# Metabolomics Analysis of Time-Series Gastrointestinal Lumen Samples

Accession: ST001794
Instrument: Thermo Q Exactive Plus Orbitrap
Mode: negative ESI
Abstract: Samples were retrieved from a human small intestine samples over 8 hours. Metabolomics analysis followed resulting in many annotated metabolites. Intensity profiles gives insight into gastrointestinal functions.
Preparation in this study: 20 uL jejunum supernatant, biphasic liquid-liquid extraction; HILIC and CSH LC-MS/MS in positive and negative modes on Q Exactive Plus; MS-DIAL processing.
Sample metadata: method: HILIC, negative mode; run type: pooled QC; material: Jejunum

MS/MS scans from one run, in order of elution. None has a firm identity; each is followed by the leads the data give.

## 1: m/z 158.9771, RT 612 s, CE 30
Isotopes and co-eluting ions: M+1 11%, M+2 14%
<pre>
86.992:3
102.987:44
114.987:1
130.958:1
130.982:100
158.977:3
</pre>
Reads as magnesium adduct ion (MgC3H3O6-).

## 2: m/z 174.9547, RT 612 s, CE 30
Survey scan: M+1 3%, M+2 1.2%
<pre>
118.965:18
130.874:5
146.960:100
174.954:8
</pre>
Reads as calcium adduct ion (CaC3H3O6-).

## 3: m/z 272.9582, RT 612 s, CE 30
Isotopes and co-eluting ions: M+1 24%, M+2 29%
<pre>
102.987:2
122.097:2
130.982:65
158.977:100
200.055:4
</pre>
Reads as inorganic or metal-containing ion.

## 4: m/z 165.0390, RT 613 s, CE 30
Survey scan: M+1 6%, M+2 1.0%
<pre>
57.033:2
59.012:9 "C2H3O2- acetate or sugar cross-ring ion"
72.991:3
75.007:100 "C2H3O3- (loss of C3H6O3)"
87.007:8 "C3H3O3- (loss of C2H6O3)"
96.968:3
129.018:11 "C5H5O4- (loss of 2 H2O)"
136.939:7
147.028:15 "C5H7O5- (loss of H2O)"
165.039:93 "C5H9O6- (precursor)"
</pre>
Likely Xylonic acid, O=C(O)C(O)C(O)C(O)CO (C5H10O6, [M-H]-). Likely class: Organooxygen compounds.
Structure candidates for C5H10O6 [M-H]-, most likely first: Xylonic acid, O=C(O)C(O)C(O)C(O)CO 0.77 | not listed 0.23

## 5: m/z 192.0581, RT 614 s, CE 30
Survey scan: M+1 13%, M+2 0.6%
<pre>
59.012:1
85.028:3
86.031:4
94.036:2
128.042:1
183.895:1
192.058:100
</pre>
Ion formula C7H11O6-; adduct and structure open. What was isolated is the M+1 isotope of that ion.

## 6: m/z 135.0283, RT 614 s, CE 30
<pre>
54.056:14
59.056:13
75.007:100 "C2H3O3- (loss of C2H4O2)"
91.058:55
</pre>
Best ion formula, uncertain: C4H7O5-. A better scan would help confirm this. The spectrum may be mixed.

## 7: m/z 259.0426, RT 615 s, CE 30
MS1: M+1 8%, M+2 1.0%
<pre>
78.957:2
109.850:1
180.998:2
191.055:100 "C7H11O6- (loss of CHNaO2)"
195.014:2
231.035:10
</pre>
Tentatively Quinic acid, O=C(O)C1(O)CC(O)C(O)C(O)C1 (C7H12O6, [M-H+HCOONa]-). Likely class: Organooxygen compounds. This ion alone may not settle the call.

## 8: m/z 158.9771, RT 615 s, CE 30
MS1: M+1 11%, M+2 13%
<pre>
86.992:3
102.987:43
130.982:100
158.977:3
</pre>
Reads as magnesium adduct ion (MgC3H3O6-).

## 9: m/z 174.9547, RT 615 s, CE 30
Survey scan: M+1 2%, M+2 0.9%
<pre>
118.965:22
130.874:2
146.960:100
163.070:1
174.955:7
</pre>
Reads as calcium adduct ion (CaC3H3O6-).

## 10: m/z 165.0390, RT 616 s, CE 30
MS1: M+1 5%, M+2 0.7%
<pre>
57.033:3
59.012:10 "C2H3O2- acetate or sugar cross-ring ion"
72.991:3
75.007:100 "C2H3O3- (loss of C3H6O3)"
87.007:6 "C3H3O3- (loss of C2H6O3)"
96.968:5
99.007:3
129.018:11 "C5H5O4- (loss of 2 H2O)"
147.029:14 "C5H7O5- (loss of H2O)"
165.039:96 "C5H9O6- (precursor)"
</pre>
Likely Xylonic acid, O=C(O)C(O)C(O)C(O)CO (C5H10O6, [M-H]-). Likely class: Organooxygen compounds.
Structure candidates for C5H10O6 [M-H]-, most likely first: Xylonic acid, O=C(O)C(O)C(O)C(O)CO 0.78 | not listed 0.22

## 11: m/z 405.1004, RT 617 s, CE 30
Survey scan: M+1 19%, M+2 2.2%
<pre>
191.035:2
191.055:100 "C7H11O6-"
191.187:1
329.136:1
387.087:1
405.100:33 "C14H22NaO12- (precursor)"
</pre>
Best ion formula, uncertain: C14H22NaO12-. This ion alone may not settle the call.

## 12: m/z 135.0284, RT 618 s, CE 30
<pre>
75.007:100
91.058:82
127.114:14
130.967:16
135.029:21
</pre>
Best ion formula, uncertain: C4H7O5-. The spectrum may be mixed.

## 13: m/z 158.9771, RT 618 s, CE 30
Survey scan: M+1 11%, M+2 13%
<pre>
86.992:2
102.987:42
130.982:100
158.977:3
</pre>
Reads as magnesium adduct ion (MgC3H3O6-).

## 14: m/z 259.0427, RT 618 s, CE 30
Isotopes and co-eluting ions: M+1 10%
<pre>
51.970:1
82.097:1
191.035:2
191.055:100 "C7H11O6- (loss of CHNaO2)"
191.099:1
231.036:8
</pre>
Tentatively Quinic acid, O=C(O)C1(O)CC(O)C(O)C(O)C1 (C7H12O6, [M-H+HCOONa]-). Likely class: Organooxygen compounds. This ion alone may not settle the call.

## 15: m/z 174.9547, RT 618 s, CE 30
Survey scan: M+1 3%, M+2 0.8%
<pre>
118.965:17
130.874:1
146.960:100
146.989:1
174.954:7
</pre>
Reads as calcium adduct ion (CaC3H3O6-).

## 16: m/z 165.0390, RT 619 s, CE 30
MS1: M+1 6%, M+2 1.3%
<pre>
57.033:4 "C3H5O-"
59.012:10 "C2H3O2- acetate or sugar cross-ring ion"
71.012:3
75.007:100 "C2H3O3- (loss of C3H6O3)"
87.007:6 "C3H3O3- (loss of C2H6O3)"
96.968:5
99.007:3
129.018:14 "C5H5O4- (loss of 2 H2O)"
147.028:12 "C5H7O5- (loss of H2O)"
165.039:96 "C5H9O6- (precursor)"
</pre>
Likely Xylonic acid, O=C(O)C(O)C(O)C(O)CO (C5H10O6, [M-H]-). Likely class: Organooxygen compounds.
Structure candidates for C5H10O6 [M-H]-, most likely first: Xylonic acid, O=C(O)C(O)C(O)C(O)CO 0.80 | not listed 0.20

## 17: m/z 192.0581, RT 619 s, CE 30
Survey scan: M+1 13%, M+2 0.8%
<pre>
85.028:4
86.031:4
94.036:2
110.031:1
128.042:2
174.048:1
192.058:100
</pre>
Best ion formula, uncertain: C7H11O6-. What was isolated is the M+1 isotope of that ion.

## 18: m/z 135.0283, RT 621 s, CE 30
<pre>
75.007:100 "C2H3O3- (loss of C2H4O2)"
91.058:23
</pre>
Best ion formula, uncertain: C4H7O5-. A better scan would help confirm this. The spectrum may be mixed.

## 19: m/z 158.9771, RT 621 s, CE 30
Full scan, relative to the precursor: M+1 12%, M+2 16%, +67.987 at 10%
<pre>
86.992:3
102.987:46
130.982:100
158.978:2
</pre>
Reads as magnesium adduct ion (MgC3H3O6-).

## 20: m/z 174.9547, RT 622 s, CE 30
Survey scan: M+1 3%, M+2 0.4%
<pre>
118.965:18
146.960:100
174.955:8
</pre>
Reads as calcium adduct ion (CaC3H3O6-).

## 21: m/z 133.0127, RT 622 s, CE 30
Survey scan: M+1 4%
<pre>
56.056:6
71.012:70 "C3H3O2- (loss of CH2O3)"
72.991:8 "C2HO3- (loss of C2H4O2)"
115.002:100 "C4H3O4- (loss of H2O)"
133.013:14 "C4H5O5- (precursor)"
</pre>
[M-H]- of C4H6O5; probably Malic acid, O=C(O)CC(O)C(=O)O or a near isomer.
Structure candidates for C4H6O5 [M-H]-, most likely first: Malic acid, O=C(O)CC(O)C(=O)O 0.42 | 2,3-dihydroxy-4-oxobutanoic acid, O=CC(O)C(O)C(=O)O 0.09 | 2,4,4-trihydroxybut-3-enoic acid, O=C(O)C(O)C=C(O)O 0.08 | 3,4,4-trihydroxybut-2-enoic acid, O=C(O)C=C(O)C(O)O 0.04 | not listed 0.37

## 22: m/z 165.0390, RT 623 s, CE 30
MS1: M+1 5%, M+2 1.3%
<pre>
57.033:4 "C3H5O-"
59.012:11 "C2H3O2- acetate or sugar cross-ring ion"
75.007:100 "C2H3O3- (loss of C3H6O3)"
85.028:5 "C4H5O2- (loss of CH4O4)"
87.007:5 "C3H3O3- (loss of C2H6O3)"
96.968:5
129.018:14 "C5H5O4- (loss of 2 H2O)"
136.931:7
147.029:10 "C5H7O5- (loss of H2O)"
165.039:85 "C5H9O6- (precursor)"
</pre>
Likely Xylonic acid, O=C(O)C(O)C(O)C(O)CO (C5H10O6, [M-H]-). Likely class: Organooxygen compounds.
Structure candidates for C5H10O6 [M-H]-, most likely first: Xylonic acid, O=C(O)C(O)C(O)C(O)CO 0.80 | not listed 0.20

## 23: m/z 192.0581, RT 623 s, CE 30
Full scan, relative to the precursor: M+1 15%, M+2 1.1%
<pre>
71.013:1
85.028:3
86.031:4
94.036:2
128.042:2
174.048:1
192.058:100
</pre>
Ion formula C7H11O6-; adduct and structure open. What was isolated is the M+1 isotope of that ion.

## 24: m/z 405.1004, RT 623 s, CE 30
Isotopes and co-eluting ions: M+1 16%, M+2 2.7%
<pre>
158.124:1
191.055:100 "C7H11O6-"
198.181:3
198.202:3
304.219:1
405.100:37 "C14H22NaO12- (precursor)"
</pre>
Best ion formula, uncertain: C14H22NaO12-. This ion alone may not settle the call.

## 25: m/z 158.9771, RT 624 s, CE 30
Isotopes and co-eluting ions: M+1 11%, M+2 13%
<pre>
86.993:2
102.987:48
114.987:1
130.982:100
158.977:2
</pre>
Reads as magnesium adduct ion (MgC3H3O6-).

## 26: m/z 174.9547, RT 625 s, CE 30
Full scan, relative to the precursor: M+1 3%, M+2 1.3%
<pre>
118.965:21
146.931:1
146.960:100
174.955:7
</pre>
Reads as calcium adduct ion (CaC3H3O6-). A better scan would help confirm this.

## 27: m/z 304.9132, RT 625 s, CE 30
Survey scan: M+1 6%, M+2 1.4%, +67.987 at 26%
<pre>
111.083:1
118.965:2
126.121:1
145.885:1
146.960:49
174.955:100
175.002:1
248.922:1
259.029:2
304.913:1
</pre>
Reads as inorganic or metal-containing ion. A better scan would help confirm this.

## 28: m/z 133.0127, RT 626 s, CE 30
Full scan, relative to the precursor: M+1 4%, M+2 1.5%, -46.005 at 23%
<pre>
62.969:19
71.012:47 "C3H3O2- (loss of CH2O3)"
115.002:100 "C4H3O4- (loss of H2O)"
</pre>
Best ion formula, uncertain: C4H5O5-.

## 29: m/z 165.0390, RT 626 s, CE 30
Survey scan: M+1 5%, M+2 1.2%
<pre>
57.033:4
59.012:11 "C2H3O2- acetate or sugar cross-ring ion"
72.992:3
75.007:100 "C2H3O3- (loss of C3H6O3)"
85.028:4
87.007:4
129.018:23 "C5H5O4- (loss of 2 H2O)"
136.931:40
147.028:6 "C5H7O5- (loss of H2O)"
165.039:100 "C5H9O6- (precursor)"
</pre>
Likely Xylonic acid, O=C(O)C(O)C(O)C(O)CO (C5H10O6, [M-H]-). Likely class: Organooxygen compounds.
Structure candidates for C5H10O6 [M-H]-, most likely first: Xylonic acid, O=C(O)C(O)C(O)C(O)CO 0.80 | not listed 0.20

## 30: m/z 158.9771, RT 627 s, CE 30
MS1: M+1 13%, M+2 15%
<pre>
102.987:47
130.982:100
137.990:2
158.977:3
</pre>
Reads as magnesium adduct ion (MgC3H3O6-). A better scan would help confirm this.
